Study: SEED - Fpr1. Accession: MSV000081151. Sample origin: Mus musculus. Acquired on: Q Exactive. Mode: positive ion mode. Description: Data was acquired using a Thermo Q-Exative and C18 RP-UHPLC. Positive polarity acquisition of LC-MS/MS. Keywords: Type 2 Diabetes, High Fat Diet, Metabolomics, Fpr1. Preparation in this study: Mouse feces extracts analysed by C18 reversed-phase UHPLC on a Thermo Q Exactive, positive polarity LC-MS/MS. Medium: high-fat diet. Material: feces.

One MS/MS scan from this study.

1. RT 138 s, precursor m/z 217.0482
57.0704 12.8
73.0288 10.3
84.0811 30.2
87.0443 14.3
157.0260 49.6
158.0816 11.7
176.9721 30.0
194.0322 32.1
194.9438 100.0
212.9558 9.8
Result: By mass alone: 87.0443 C4H7O2+, 84.0811 C5H10N+, 73.0288 C3H5O2+, 57.0704 C4H9+.
